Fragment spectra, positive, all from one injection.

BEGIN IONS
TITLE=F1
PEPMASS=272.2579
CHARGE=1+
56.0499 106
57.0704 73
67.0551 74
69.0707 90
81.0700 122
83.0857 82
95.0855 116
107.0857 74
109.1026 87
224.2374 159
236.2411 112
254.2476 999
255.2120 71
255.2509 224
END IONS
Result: A weak lead: SPB 16:1;O2, C16H33NO2, [M+H]+. Eluted at 4.6 min.
Peak formulas, by exact mass: 56.0499 = C3H6N+; 57.0704 = C4H9+; 67.0551 = C5H7+; 69.0707 = C5H9+; 81.0700 = C6H9+; 83.0857 = C6H11+; 95.0855 = C7H11+; 107.0857 = C8H11+; 224.2374 = C15H30N+ (loss of CH4O2); 254.2476 = C16H32NO+ (loss of H2O)

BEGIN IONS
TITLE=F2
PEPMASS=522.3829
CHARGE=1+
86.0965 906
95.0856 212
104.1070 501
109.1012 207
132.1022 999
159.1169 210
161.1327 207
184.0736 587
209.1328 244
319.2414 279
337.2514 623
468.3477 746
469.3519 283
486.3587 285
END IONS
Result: Low-mass fragments fit 161.1327 C12H17+, 159.1169 C12H15+, 109.1012 C8H13+, 104.1070 C5H14NO+, 95.0856 C7H11+, 86.0965 C5H12N+. Often a marker: 104.1070 (choline); isomers are possible. Eluted at 4.6 min.

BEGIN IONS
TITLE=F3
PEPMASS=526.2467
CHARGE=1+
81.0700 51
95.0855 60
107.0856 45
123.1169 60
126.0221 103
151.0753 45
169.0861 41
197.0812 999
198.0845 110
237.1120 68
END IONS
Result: Low-mass fragments fit 123.1169 C9H15+, 95.0855 C7H11+, 81.0700 C6H9+. Eluted at 4.7 min.

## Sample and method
Species: Mus musculus
Instrument: Q-Exactive
Preparation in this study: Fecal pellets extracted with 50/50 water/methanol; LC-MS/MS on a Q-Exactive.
Run details: material: feces; dose: 6 weeks; treatment: room air control; medium: high-fat diet; extract: 50/50 water/methanol; setting: On counter; latitude and longitude as deposited: 32.84 N, 117.26 W; genotype: LDLR knockout; cage: 7; time: collection 11
Data set: Mouse Fecal Metabolites
